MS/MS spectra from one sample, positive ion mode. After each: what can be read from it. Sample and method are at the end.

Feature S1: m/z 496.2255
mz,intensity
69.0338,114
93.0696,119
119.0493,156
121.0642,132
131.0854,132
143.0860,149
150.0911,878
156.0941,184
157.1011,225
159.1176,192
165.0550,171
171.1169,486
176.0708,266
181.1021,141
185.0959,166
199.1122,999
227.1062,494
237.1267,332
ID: Fragments with one fitting formula: 171.1169 C13H15+, 159.1176 C12H15+, 157.1011 C12H13+, 143.0860 C11H11+, 131.0854 C10H11+, 93.0696 C7H9+, 69.0338 C4H5O+. Formula: undetermined. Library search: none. Retention 331 s.

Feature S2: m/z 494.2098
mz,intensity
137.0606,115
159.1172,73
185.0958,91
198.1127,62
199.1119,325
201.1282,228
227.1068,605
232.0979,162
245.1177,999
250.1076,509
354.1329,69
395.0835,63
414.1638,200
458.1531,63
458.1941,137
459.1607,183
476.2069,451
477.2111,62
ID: Fragments with one fitting formula: 159.1172 C12H15+, 137.0606 C8H9O2+. Tentative formulas, best first: C27H32N3O4S+ (score 0.38, explains 79%). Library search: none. Retention 331 s.

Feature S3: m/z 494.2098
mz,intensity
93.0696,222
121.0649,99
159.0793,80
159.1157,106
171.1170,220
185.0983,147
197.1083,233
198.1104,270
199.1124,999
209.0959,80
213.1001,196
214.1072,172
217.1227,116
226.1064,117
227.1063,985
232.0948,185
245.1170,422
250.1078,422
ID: Fragments with one fitting formula: 171.1170 C13H15+, 93.0696 C7H9+. Formula: undetermined. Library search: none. Retention 331 s.

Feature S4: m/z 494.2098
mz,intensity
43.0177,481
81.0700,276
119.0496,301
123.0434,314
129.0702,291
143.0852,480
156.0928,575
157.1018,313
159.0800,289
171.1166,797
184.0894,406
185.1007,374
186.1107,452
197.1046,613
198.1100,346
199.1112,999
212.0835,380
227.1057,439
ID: Fragments with one fitting formula: 171.1166 C13H15+, 157.1018 C12H13+, 143.0852 C11H11+, 129.0702 C10H9+, 81.0700 C6H9+, 43.0177 C2H3O+. Formula: undetermined. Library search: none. Retention 331 s.

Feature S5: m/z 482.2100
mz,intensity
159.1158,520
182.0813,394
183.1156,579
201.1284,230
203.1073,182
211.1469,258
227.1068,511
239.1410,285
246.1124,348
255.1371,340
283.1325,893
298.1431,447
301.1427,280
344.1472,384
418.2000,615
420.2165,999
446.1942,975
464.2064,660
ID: Fragments with one fitting formula: 159.1158 C12H15+. Formula: undetermined. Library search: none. Retention 332 s.

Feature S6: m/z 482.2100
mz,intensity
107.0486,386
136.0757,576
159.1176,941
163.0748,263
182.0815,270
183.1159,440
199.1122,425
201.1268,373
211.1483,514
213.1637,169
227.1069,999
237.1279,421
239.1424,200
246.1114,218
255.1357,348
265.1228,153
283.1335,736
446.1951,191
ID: Fragments with one fitting formula: 159.1176 C12H15+. Formula: undetermined. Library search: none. Retention 332 s.

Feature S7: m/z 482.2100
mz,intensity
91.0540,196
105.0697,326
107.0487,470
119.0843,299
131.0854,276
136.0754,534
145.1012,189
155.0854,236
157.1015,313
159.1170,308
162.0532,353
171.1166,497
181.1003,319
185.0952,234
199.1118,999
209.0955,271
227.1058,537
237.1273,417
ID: Fragments with one fitting formula: 171.1166 C13H15+, 159.1170 C12H15+, 157.1015 C12H13+, 155.0854 C12H11+, 145.1012 C11H13+, 131.0854 C10H11+, 105.0697 C8H9+, 91.0540 C7H7+. Commonly read as 91.0540 (benzyl or tropylium), though other structures fit. Tentative formulas, best first: C34H28NO2+ (score 0.39, explains 95%). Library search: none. Retention 332 s.

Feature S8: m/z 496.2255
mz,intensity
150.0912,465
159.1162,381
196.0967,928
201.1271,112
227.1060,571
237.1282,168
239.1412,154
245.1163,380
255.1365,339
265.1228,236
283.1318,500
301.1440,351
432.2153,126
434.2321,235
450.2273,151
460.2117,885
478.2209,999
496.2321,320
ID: Fragments with one fitting formula: 159.1162 C12H15+. Formula: undetermined. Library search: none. Retention 333 s.

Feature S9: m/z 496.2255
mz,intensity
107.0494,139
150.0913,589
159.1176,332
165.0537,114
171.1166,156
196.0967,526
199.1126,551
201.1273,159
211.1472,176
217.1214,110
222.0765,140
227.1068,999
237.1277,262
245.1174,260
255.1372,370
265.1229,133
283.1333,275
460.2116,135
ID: Fragments with one fitting formula: 171.1166 C13H15+, 159.1176 C12H15+, 107.0494 C7H7O+. Formula: undetermined. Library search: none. Retention 333 s.

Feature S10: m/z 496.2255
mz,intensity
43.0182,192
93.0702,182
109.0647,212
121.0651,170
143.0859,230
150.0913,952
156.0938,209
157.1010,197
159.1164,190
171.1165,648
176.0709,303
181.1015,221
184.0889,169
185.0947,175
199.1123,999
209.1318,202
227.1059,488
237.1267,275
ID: Fragments with one fitting formula: 171.1165 C13H15+, 159.1164 C12H15+, 157.1010 C12H13+, 143.0859 C11H11+, 121.0651 C8H9O+, 93.0702 C7H9+, 43.0182 C2H3O+. Formula: undetermined. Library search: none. Retention 333 s.

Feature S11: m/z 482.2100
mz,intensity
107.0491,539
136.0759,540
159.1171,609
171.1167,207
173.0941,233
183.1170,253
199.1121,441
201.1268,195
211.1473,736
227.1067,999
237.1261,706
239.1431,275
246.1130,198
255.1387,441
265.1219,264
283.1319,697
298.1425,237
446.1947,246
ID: Fragments with one fitting formula: 171.1167 C13H15+, 159.1171 C12H15+, 136.0759 C8H10NO+. Commonly read as 136.0759 (tyrosine immonium), though other structures fit. Formula: undetermined. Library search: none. Retention 333 s.

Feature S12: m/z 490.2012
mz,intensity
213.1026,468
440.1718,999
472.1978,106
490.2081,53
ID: Tentative formulas, best first: C22H37NO7PS+ (score 0.09, explains 82%). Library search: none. Retention 334 s.

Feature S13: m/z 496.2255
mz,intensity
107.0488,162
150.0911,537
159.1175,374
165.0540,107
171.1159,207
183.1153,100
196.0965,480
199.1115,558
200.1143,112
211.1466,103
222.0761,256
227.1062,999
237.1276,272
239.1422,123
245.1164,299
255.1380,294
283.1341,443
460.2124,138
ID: Fragments with one fitting formula: 159.1175 C12H15+. Tentative formulas, best first: C27H34N3O4S+ (score 0.20, explains 96%); C23H34N3O9+ (score 0.12, explains 93%). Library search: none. Retention 334 s.

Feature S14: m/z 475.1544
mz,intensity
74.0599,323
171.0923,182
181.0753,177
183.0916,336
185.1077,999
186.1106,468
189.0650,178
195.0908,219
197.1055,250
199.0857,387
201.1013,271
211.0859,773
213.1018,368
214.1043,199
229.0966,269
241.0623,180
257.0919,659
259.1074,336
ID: Fragments with one fitting formula: 74.0599 C3H8NO+. Formula: undetermined. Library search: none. Retention 335 s.

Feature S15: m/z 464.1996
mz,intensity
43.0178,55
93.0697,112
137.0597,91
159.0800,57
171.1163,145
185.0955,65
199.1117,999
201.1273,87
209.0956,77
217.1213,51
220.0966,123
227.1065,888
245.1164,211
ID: Fragments with one fitting formula: 171.1163 C13H15+, 93.0697 C7H9+, 43.0178 C2H3O+. Tentative formulas, best first: C26H30N3O3S+ (score 0.09, explains 100%). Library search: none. Retention 335 s.

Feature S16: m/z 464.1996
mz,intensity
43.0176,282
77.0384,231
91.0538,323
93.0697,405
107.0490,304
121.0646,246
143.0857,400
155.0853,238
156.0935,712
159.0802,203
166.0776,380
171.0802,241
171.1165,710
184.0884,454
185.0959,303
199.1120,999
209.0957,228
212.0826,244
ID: Fragments with one fitting formula: 171.1165 C13H15+, 155.0853 C12H11+, 143.0857 C11H11+, 93.0697 C7H9+, 91.0538 C7H7+, 77.0384 C6H5+, 43.0176 C2H3O+. Commonly read as 91.0538 (benzyl or tropylium), though other structures fit. Tentative formulas, best first: C26H30N3O3S+ (score 0.10, explains 100%). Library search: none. Retention 335 s.

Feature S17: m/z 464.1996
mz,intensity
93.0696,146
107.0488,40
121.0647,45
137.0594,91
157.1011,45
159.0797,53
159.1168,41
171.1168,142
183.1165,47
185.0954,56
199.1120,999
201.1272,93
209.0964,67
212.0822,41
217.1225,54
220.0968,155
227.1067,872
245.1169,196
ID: Fragments with one fitting formula: 171.1168 C13H15+, 93.0696 C7H9+. Tentative formulas, best first: C26H30N3O3S+ (score 0.09, explains 100%). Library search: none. Retention 336 s.

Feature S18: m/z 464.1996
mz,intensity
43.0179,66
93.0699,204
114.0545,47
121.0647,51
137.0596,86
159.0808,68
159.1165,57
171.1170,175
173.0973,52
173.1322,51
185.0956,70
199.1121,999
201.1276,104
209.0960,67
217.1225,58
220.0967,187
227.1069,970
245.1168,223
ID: Fragments with one fitting formula: 173.1322 C13H17+, 171.1170 C13H15+, 159.1165 C12H15+, 93.0699 C7H9+, 43.0179 C2H3O+. Tentative formulas, best first: C26H30N3O3S+ (score 0.21, explains 100%). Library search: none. Retention 337 s.

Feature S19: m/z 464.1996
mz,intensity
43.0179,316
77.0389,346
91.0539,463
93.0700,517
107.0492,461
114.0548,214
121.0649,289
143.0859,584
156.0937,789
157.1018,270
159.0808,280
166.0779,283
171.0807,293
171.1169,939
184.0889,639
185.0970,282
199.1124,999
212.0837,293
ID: Fragments with one fitting formula: 171.1169 C13H15+, 157.1018 C12H13+, 143.0859 C11H11+, 121.0649 C8H9O+, 114.0548 C5H8NO2+, 93.0700 C7H9+, 91.0539 C7H7+, 77.0389 C6H5+, 43.0179 C2H3O+. Commonly read as 91.0539 (benzyl or tropylium), though other structures fit. Tentative formulas, best first: C26H30N3O3S+ (score 0.10, explains 100%). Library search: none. Retention 337 s.

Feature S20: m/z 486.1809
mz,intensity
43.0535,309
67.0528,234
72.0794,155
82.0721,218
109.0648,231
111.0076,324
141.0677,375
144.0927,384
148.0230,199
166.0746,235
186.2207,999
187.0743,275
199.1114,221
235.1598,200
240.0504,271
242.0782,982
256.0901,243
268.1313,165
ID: Fragments with one fitting formula: 111.0076 C5H3O3+, 43.0535 C3H7+. Formula: undetermined. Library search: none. Retention 338 s.

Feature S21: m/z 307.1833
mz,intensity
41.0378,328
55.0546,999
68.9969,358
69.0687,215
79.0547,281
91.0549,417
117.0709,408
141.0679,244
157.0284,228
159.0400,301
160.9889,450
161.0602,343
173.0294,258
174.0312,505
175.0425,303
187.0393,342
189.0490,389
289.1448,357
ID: Fragments with one fitting formula: 91.0549 C7H7+, 79.0547 C6H7+, 69.0687 C5H9+, 55.0546 C4H7+, 41.0378 C3H5+. Commonly read as 91.0549 (benzyl or tropylium), though other structures fit. Formula: undetermined. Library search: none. Retention 338 s.

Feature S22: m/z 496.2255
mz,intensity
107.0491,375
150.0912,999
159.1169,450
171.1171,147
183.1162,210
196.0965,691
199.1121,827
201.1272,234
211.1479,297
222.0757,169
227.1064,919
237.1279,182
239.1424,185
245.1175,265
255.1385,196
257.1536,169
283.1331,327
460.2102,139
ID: Fragments with one fitting formula: 171.1171 C13H15+, 159.1169 C12H15+. Tentative formulas, best first: C27H34N3O4S+ (score 0.12, explains 93%). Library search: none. Retention 339 s.

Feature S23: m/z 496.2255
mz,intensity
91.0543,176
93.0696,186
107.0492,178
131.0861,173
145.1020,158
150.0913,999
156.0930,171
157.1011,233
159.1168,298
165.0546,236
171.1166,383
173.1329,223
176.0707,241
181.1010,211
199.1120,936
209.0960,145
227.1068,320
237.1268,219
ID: Fragments with one fitting formula: 173.1329 C13H17+, 171.1166 C13H15+, 159.1168 C12H15+, 157.1011 C12H13+, 145.1020 C11H13+, 131.0861 C10H11+, 93.0696 C7H9+, 91.0543 C7H7+. Commonly read as 91.0543 (benzyl or tropylium), though other structures fit. Formula: undetermined. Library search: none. Retention 339 s.

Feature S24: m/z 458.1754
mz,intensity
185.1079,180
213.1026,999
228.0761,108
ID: Tentative formulas, best first: C19H28N3O10+ (score 0.28, explains 92%). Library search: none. Retention 339 s.

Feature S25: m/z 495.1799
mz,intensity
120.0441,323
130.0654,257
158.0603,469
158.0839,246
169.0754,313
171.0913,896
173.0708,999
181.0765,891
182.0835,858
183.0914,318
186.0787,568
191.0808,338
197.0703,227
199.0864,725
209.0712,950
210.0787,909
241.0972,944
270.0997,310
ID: Fragments with one fitting formula: 171.0913 C11H11N2+, 130.0654 C9H8N+. Commonly read as 130.0654 (indole methylene), though other structures fit. Tentative formulas, best first: C19H31N2O13+ (score 0.14, explains 97%). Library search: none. Retention 339 s.

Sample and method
Species: Penicillium atrosanguineum
MS platform: 6545 Q-TOF LC/MS
Preparation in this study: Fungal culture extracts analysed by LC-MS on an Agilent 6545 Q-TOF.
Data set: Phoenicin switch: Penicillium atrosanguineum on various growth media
